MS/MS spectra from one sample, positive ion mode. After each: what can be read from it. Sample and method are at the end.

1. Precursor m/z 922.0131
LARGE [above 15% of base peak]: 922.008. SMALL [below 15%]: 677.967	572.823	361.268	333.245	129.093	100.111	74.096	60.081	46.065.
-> Small ions: 100.111 C6H14N+, 74.096 C4H12N+, 60.081 C3H10N+, 46.065 C2H8N+. No confident formula. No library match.

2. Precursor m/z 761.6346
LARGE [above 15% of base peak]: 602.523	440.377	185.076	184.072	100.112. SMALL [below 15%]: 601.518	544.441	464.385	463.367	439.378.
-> Small ions: 100.112 C6H14N+. No confident formula. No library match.

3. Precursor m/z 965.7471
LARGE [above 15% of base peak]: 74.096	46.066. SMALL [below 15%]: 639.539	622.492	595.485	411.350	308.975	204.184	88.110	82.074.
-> Small ions: 74.096 C4H12N+, 46.066 C2H8N+. No confident formula. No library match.

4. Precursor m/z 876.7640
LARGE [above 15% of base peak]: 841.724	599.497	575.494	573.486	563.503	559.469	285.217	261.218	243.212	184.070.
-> Mass differences fit H2O + NH3 to 841.724. No confident formula. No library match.

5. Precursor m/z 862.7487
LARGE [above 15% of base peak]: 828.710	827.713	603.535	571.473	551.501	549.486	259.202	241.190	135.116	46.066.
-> Mass differences fit H2O + NH3 to 827.713. Small ions: 46.066 C2H8N+. No confident formula. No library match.

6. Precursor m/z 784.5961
LARGE [above 15% of base peak]: 784.585 [C43H83N3O7P+ precursor]	439.376 [C27H51O4+]	184.072. SMALL [below 15%]: 601.511	529.393 [C25H58N2O7P+]	463.380	228.180	203.179 [C15H23+]	185.078	165.086.
-> Tentatively the lipid SM 38:5;O3 (C43H79N2O7P, [M+NH4]+).

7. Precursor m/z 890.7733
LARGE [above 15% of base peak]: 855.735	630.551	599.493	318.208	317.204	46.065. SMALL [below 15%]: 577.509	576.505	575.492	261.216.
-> Mass differences fit H2O + NH3 to 855.735. Small ions: 46.065 C2H8N+. No confident formula. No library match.

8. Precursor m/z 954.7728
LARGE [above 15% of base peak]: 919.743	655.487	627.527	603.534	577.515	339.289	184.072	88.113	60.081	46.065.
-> Small ions: 88.113 C5H14N+, 60.081 C3H10N+, 46.065 C2H8N+. No confident formula. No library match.

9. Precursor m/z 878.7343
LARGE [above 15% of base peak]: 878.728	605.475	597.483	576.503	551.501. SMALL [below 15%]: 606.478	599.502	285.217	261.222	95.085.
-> Small ions: 95.085 C7H11+. No confident formula. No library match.

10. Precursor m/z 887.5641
LARGE [above 15% of base peak]: 887.559 [C47H84O13P+ precursor]	853.727	852.714	627.533 [C41H71O4+]	597.487	575.502 [C37H67O4+]	573.485 [C37H65O4+]	550.491	283.019 [C8H12O9P+]. SMALL [below 15%]: 261.220 [C18H29O+].
-> The ion is C47H84O13P+. Class: Glycerophospholipids.

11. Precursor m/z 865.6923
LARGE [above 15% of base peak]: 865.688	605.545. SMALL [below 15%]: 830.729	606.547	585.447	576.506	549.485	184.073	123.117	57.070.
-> Small ions: 123.117 C9H15+, 57.070 C4H9+. No confident formula. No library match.

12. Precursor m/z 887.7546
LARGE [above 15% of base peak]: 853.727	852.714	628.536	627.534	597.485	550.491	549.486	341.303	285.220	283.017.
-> Mass differences fit H2O + NH3 to 852.714. No confident formula. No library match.

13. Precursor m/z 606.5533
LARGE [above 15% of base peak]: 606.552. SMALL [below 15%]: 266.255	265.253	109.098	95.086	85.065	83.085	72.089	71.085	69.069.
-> Small ions: 95.086 C7H11+, 83.085 C6H11+, 71.085 C5H11+, 69.069 C5H9+. No confident formula. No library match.

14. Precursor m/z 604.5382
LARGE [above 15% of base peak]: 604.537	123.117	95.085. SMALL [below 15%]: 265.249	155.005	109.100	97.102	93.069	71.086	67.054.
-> Small ions: 123.117 C9H15+, 97.102 C7H13+, 71.086 C5H11+, 67.054 C5H7+. No confident formula. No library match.

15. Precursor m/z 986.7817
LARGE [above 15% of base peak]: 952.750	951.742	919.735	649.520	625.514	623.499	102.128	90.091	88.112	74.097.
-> Mass differences fit H2O + NH3 to 951.742. Small ions: 102.128 C6H16N+, 90.091 C4H12NO+, 88.112 C5H14N+, 74.097 C4H12N+. No confident formula. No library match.

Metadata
Source: Homo sapiens
Acquired on: 6545 Q-TOF LC/MS
Title: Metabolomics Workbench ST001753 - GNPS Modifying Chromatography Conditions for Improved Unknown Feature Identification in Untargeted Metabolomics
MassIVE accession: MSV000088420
